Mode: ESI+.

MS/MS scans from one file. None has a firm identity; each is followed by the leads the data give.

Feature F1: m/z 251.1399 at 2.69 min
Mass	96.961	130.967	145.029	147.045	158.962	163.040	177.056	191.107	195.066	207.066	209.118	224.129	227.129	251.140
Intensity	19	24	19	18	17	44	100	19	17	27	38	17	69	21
ion	-	-	-	C9H7O2+ (loss of C4H12N2O)	-	C9H7O3+ (loss of C4H12N2)	C10H9O3+ (loss of C3H10N2)	C12H15O2+ (loss of CH4N2O)	-	-	C12H17O3+ (loss of CH2N2)	C12H18NO3+ (loss of HCN)	-	C13H19N2O3+ (precursor)
Interpretation: Best ion formula, uncertain: C13H19N2O3+. (p = 0.54).
Structure candidates for C13H18N2O3 [M+H]+, most likely first: COc1cc(C=CC(=O)NCCCN)ccc1O 0.23; something else 0.77

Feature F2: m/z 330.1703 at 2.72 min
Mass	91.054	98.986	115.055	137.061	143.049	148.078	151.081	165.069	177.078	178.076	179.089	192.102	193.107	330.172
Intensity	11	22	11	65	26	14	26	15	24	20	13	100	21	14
ion	C7H7+	-	C9H7+	C8H9O2+ (loss of C11H15NO2)	C10H7O+ (loss of C9H17NO3)	-	-	-	C10H11NO2+•	-	-	C11H14NO2+ (loss of C8H10O2)	-	C19H24NO4+ (precursor)
Interpretation: Tentatively Reticuline, COc1ccc(CC2c3cc(O)c(OC)cc3CCN2C)cc1O or a related isomer (C19H23NO4, [M+H]+). (p = 0.58).
Structure candidates for C19H23NO4 [M+H]+, most likely first: Reticuline, COc1ccc(CC2c3cc(O)c(OC)cc3CCN2C)cc1O 0.38; COc1cc(CC2c3c(ccc(OC)c3O)CCN2C)ccc1O 0.07; COc1cc(CC2c3cc(O)c(OC)cc3CCN2C)ccc1O 0.07; Nor Laudanine, COc1ccc(CC2NCCc3cc(OC)c(OC)cc32)cc1O 0.06; COc1ccc(CC2c3cc(OC)c(O)cc3CCN2C)cc1O 0.04; something else 0.38

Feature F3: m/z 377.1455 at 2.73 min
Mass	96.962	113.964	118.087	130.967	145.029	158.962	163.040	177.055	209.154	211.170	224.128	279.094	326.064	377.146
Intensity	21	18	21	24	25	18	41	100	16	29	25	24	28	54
ion	-	-	C5H12NO2+	-	C9H5O2+	-	C9H7O3+	C10H9O3+	-	-	C12H18NO3+ (loss of C5H3N3O3)	-	-	C17H21N4O6+ (precursor)
Interpretation: Likely Riboflavin, Cc1cc2nc3c(=O)[nH]c(=O)nc-3n(CC(O)C(O)C(O)CO)c2cc1C (C17H20N4O6, [M+H]+). This scan alone may not settle the call. (p = 0.83).
Structure candidates for C17H20N4O6 [M+H]+, most likely first: Riboflavin, Cc1cc2nc3c(=O)[nH]c(=O)nc-3n(CC(O)C(O)C(O)CO)c2cc1C 0.83; something else 0.17

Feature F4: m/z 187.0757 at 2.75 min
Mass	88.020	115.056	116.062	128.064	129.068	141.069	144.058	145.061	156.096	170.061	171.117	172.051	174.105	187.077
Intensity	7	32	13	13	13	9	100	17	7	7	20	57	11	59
ion	-	C9H7+ (loss of C3H4O2)	-	-	-	-	C10H8O+•	-	-	-	-	-	-	C12H11O2+ (precursor)
Interpretation: C12H11O2+; most likely C12H10O2 as [M+H]+. No structure assigned. (p = 0.87)

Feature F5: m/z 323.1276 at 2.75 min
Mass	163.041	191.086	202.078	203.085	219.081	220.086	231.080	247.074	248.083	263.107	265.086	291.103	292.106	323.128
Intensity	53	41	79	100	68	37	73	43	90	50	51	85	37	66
ion	-	C15H11+ (loss of C5H8O4)	C16H10+•	-	C16H11O+ (loss of C4H8O3)	-	C17H11O+ (loss of C3H8O3)	-	C17H12O2+•	C18H15O2+ (loss of C2H4O2)	C17H13O3+ (loss of C3H6O)	C19H15O3+ (loss of CH4O)	-	C20H19O4+ (precursor)
Interpretation: Composition C20H19O4+; not identified further. (p = 1.00).
Structure candidates for C20H18O4 [M+H]+, most likely first: 4''-Deoxyterphenyllin, COc1cc(-c2ccccc2)c(OC)c(O)c1-c1ccc(O)cc1 0.06; 3-(4-hydroxyphenyl)-2,5-dimethoxy-6-phenylphenol, COc1cc(-c2ccc(O)cc2)c(OC)c(O)c1-c1ccccc1 0.04; something else 0.90

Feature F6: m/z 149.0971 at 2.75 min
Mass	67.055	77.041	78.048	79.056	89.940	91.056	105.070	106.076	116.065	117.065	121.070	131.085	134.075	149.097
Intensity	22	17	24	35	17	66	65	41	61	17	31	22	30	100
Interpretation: Composition C10H13O+; not identified further.

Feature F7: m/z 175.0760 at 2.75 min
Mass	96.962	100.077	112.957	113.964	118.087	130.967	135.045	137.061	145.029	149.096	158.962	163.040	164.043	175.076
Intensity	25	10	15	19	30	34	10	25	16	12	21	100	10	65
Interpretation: Best ion formula, uncertain: C11H11O2+. Much of the strong signal is not assigned to this ion.

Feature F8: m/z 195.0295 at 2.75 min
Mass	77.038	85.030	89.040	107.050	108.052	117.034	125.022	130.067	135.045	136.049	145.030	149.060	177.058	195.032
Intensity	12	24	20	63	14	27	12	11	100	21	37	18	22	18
ion	C6H5+ (loss of C3H2O5)	-	C7H5+ (loss of C2H2O5)	C7H7O+ (loss of C2O4)	-	C8H5O+ (loss of CH2O4)	-	-	-	-	-	-	-	C9H7O5+ (precursor)
Interpretation: C9H7O5+; most likely C9H6O5 as [M+H]+. No structure assigned. (p = 0.75).
Structure candidates for C9H6O5 [M+H]+, most likely first: 4,6,7-trihydroxycoumarin, O=c1cc(O)c2cc(O)c(O)cc2o1 0.04; 7-methyl-1,3,5-benzotrioxepine-2,4-dione, Cc1ccc2c(c1)OC(=O)OC(=O)O2 0.03; 4,5,7-trihydroxychromen-2-one, O=c1cc(O)c2c(O)cc(O)cc2o1 0.03; something else 0.90

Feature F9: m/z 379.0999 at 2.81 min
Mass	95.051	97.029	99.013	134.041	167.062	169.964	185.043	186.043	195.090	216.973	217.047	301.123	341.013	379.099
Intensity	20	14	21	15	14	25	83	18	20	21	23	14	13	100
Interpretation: Best ion formula, uncertain: C16H20NaO9+. Another ion of the same compound would help confirm this.

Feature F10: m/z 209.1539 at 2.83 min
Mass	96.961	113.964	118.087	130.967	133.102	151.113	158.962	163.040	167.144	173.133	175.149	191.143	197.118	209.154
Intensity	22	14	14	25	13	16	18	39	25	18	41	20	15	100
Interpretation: C13H21O2+; most likely C13H20O2 as [M+H]+. No structure assigned.

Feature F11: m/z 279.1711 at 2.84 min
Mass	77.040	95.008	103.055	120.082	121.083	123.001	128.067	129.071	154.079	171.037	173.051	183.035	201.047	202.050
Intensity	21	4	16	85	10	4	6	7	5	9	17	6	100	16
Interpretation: C15H23N2O3+; most likely C15H22N2O3 as [M+H]+. No structure assigned.

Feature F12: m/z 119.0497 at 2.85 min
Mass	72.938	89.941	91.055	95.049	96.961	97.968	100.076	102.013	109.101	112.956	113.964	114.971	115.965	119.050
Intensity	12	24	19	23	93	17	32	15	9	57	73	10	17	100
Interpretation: Best ion formula, uncertain: C8H7O+. Possibly formed in the source. Much of the strong signal is not assigned to this ion.

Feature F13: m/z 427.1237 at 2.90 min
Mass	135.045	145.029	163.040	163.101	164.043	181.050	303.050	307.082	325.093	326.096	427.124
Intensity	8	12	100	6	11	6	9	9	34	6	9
ion	C8H7O2+	C9H5O2+	C9H7O3+	-	-	C9H9O4+	-	C15H15O7+ (loss of C4H8O4)	C15H17O8+ (loss of C4H6O3)	-	C19H23O11+ (precursor)
Interpretation: C19H23O11+; most likely C19H22O11 as [M+H]+. No structure assigned. (p = 0.81).
Structure candidates for C19H22O11 [M+H]+, most likely first: O=C(C=Cc1ccc(O)c(O)c1)OCC1OC(OC2COC(=O)C2)C(O)C(O)C1O 0.30; something else 0.70

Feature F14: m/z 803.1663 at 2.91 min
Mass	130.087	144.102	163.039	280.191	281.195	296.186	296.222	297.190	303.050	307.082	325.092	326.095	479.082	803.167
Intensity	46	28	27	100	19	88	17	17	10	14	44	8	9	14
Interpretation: Best ion formula, uncertain: C36H35O21+. Much of the strong signal is not assigned to this ion.

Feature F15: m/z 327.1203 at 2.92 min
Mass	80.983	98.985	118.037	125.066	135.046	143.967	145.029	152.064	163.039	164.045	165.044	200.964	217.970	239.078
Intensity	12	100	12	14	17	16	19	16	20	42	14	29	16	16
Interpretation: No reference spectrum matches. No formula scored well.

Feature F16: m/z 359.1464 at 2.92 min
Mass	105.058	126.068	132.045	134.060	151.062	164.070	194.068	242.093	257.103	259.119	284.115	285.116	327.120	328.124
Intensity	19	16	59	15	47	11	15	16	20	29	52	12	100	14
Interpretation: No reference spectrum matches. No formula scored well. Mass differences fit CH4O to 327.120, C2H5NO2 to 284.115.

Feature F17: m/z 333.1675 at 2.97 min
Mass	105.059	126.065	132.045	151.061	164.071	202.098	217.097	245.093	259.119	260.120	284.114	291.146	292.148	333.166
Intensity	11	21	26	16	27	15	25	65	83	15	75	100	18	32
ion	C7H7N+•	-	C8H6NO+	C6H7N4O+ (loss of C9H14N2O2)	C9H10NO2+ (loss of C6H11N5O)	C11H12N3O+ (loss of C4H9N3O2)	C12H13N2O2+ (loss of C3H8N4O)	C13H13N2O3+ (loss of C2H8N4)	C13H15N4O2+ (loss of C2H6N2O)	-	C14H14N5O2+ (loss of CH7NO)	C14H19N4O3+ (loss of CH2N2)	-	C15H21N6O3+ (precursor)
Interpretation: Best ion formula, uncertain: C15H21N6O3+. (p = 0.71)

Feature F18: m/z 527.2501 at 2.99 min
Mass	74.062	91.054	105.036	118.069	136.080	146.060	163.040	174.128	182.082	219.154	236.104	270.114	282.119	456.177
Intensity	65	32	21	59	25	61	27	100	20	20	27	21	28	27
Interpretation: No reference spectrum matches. No formula scored well. Small ions: 174.128 C12H16N+, 91.054 C7H7+. Often a marker: 91.054 (benzyl or tropylium); isomers are possible.

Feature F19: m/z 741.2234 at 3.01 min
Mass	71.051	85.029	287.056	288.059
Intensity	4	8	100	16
ion	-	C4H5O2+	C15H11O6+	-
Interpretation: Tentatively CC1OC(Oc2c(-c3ccc(O)cc3)oc3cc(OC4OC(CO)C(O)C(O)C4OC4OC(C)C(O)C(O)C4O)cc(O)c3c2=O)C(O)C(O)C1O or a related isomer (C33H40O19, [M+H]+). (p = 0.53).
Structure candidates for C33H40O19 [M+H]+, most likely first: Kaempferol-3-Glucoside-2''-Rhamnoside-7-Rhamnoside, CC1OC(Oc2cc(O)c3c(=O)c(OC4OC(CO)C(O)C(O)C4OC4OC(C)C(O)C(O)C4O)c(-c4ccc(O)cc4)oc3c2)C(O)C(O)C1O 0.16; CC1OC(Oc2cc(O)c3c(=O)c(OC4OC(C)C(O)C(O)C4OC4OC(CO)C(O)C(O)C4O)c(-c4ccc(O)cc4)oc3c2)C(O)C(O)C1O 0.10; CC1OC(Oc2c(-c3ccc(O)cc3)oc3cc(OC4OC(CO)C(O)C(O)C4OC4OC(C)C(O)C(O)C4O)cc(O)c3c2=O)C(O)C(O)C1O 0.09; CC1OC(Oc2cc(O)c3c(=O)c(OC4OC(C)C(OC5OC(CO)C(O)C(O)C5O)C(O)C4O)c(-c4ccc(O)cc4)oc3c2)C(O)C(O)C1O 0.08; something else 0.57

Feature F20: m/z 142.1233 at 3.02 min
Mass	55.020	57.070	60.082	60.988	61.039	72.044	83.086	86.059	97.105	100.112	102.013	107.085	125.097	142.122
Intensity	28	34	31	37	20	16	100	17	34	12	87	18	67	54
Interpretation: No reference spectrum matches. No formula scored well. Mass differences fit NH3 to 125.097, C2H2O to 100.112. Small ions: 100.112 C6H14N+, 83.086 C6H11+, 72.044 C3H6NO+, 60.082 C3H10N+, 57.070 C4H9+.

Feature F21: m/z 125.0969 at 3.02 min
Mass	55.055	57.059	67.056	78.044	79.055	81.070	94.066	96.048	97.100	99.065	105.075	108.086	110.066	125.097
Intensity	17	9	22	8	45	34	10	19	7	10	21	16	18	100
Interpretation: Best ion formula, uncertain: C8H13O+. Possibly formed in the source.

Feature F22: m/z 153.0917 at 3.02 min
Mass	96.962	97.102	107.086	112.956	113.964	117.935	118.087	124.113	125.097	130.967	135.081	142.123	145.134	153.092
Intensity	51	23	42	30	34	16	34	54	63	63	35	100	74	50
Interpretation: Composition C9H13O2+; not identified further. Much of the strong signal is not assigned to this ion.

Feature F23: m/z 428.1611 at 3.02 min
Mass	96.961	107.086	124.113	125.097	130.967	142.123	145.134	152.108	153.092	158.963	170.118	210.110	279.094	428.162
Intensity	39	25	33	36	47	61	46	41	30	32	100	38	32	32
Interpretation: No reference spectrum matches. No formula scored well. Small ions: 124.113 C8H14N+, 107.086 C8H11+.

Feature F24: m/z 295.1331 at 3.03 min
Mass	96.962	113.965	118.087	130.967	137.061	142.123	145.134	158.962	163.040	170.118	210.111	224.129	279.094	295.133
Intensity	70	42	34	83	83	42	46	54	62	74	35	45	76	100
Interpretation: Best ion formula, uncertain: C19H19O3+. This scan alone may not settle the call. Much of the strong signal is not assigned to this ion.

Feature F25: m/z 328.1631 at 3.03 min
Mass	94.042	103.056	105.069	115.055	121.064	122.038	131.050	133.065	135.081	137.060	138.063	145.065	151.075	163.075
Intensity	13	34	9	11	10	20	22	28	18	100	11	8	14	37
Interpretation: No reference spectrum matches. No formula scored well. Small ions: 115.055 C9H7+.

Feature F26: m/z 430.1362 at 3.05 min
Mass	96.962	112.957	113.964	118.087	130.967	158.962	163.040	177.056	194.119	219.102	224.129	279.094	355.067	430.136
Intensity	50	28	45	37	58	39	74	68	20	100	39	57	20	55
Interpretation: Best ion formula, uncertain: C19H20N5O7+. This scan alone may not settle the call.

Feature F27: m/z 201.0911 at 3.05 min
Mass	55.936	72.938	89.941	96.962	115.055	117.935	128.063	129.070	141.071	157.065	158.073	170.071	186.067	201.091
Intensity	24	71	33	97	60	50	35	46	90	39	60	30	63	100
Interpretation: Composition C13H13O2+; not identified further.

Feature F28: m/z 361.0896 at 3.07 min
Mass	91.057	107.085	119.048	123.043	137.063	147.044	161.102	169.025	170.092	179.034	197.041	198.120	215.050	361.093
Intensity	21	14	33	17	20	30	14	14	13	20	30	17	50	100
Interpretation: Best ion formula, uncertain: C22H17O3S+.

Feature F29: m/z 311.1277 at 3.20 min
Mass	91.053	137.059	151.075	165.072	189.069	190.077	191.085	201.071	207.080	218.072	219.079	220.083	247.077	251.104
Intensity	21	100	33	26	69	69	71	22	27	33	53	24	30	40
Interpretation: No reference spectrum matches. No formula scored well.
